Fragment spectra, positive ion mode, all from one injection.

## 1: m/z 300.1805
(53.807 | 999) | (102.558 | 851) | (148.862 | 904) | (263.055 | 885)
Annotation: Tentative composition C15H26NO5+. A better scan would help confirm this. Much of the strong signal is not assigned to this ion. It comes off at 27.4 min. CE 30.

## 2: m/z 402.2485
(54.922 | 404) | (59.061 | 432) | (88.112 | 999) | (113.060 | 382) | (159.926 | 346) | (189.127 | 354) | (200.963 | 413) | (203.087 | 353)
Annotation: Tentative composition C20H36NO7+. Another ion of the same compound would help confirm this. It comes off at 27.3 min. CE 30.

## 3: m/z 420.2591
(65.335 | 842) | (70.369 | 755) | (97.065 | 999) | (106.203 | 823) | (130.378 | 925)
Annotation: Tentative composition C20H38NO8+. A better scan would help confirm this. Much of the strong signal is not assigned to this ion. It comes off at 27.3 min. CE 30.

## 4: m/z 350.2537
(57.033 | 765) (C3H5O+) | (59.049 | 738) (C3H7O+) | (64.910 | 768) | (83.868 | 765) | (99.044 | 999) (C5H7O2+) | (197.134 | 681)
Annotation: Tentative composition C17H36NO6+. A better scan would help confirm this. The spectrum may be mixed. It comes off at 27.4 min. CE 30.

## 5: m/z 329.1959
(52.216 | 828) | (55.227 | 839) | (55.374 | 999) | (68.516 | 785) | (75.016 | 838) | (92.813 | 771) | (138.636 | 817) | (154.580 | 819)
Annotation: Tentative composition C17H29O6+. Another ion of the same compound would help confirm this. Much of the strong signal is not assigned to this ion. The spectrum may be mixed. It comes off at 27.4 min. CE 30.

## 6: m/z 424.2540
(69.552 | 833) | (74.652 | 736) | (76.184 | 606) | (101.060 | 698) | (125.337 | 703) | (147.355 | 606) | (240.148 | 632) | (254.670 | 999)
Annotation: Tentative composition C19H38NO9+. Another ion of the same compound would help confirm this. Much of the strong signal is not assigned to this ion. It comes off at 27.4 min. CE 30.

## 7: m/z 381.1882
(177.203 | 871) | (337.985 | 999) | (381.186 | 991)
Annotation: Tentative composition C18H30NaO7+. Another ion of the same compound would help confirm this. Much of the strong signal is not assigned to this ion. The spectrum may be mixed. It comes off at 27.4 min. CE 30.

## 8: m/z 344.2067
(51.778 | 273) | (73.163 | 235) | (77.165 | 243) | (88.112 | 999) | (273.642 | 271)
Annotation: Tentative composition C17H30NO6+. A better scan would help confirm this. Much of the strong signal is not assigned to this ion. The spectrum may be mixed. It comes off at 27.4 min. CE 30.

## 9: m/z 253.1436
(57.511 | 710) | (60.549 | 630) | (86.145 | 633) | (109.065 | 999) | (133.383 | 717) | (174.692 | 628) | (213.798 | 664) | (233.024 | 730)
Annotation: Tentative composition C14H21O4+. A better scan would help confirm this. Much of the strong signal is not assigned to this ion. The spectrum may be mixed. It comes off at 27.3 min. CE 30.

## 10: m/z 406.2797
(67.895 | 489) | (88.112 | 999) (C5H14N+) | (99.044 | 561) (C5H7O2+) | (109.133 | 408) | (115.075 | 487) (C6H11O2+) | (131.152 | 486)
Annotation: Tentative composition C20H40NO7+. A better scan would help confirm this. The spectrum may be mixed. It comes off at 27.4 min. CE 30.

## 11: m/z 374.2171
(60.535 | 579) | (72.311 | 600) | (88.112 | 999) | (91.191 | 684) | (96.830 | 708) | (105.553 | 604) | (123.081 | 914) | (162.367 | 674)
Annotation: Tentative composition C18H32NO7+. A better scan would help confirm this. Much of the strong signal is not assigned to this ion. The spectrum may be mixed. It comes off at 27.4 min. CE 30.

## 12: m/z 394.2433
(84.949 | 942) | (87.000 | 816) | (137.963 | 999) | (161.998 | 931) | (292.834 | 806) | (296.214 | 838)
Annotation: Tentative composition C18H36NO8+. Another ion of the same compound would help confirm this. Much of the strong signal is not assigned to this ion. It comes off at 27.4 min. CE 30.

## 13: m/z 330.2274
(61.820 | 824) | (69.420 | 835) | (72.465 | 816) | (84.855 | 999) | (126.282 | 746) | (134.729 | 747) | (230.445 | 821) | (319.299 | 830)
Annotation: Ion formula C17H32NO5+; adduct and structure open. A better scan would help confirm this. Much of the strong signal is not assigned to this ion. The spectrum may be mixed. It comes off at 27.4 min. CE 30.

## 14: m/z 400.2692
(88.112 | 999) (C5H14N+) | (102.128 | 710) (C6H16N+) | (103.911 | 436) | (340.128 | 457)
Annotation: Tentative composition C21H38NO6+. A better scan would help confirm this. The spectrum may be mixed. It comes off at 27.3 min. CE 30.

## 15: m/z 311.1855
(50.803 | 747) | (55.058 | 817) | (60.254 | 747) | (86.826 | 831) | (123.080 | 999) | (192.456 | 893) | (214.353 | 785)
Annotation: Tentative composition C17H27O5+. Another ion of the same compound would help confirm this. Much of the strong signal is not assigned to this ion. The spectrum may be mixed. It comes off at 27.4 min. CE 30.

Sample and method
Acquired on: Thermo Orbitrap ID-X Tribrid
Run type: pooled QC
Method: positive mode lipidomics, C18
Run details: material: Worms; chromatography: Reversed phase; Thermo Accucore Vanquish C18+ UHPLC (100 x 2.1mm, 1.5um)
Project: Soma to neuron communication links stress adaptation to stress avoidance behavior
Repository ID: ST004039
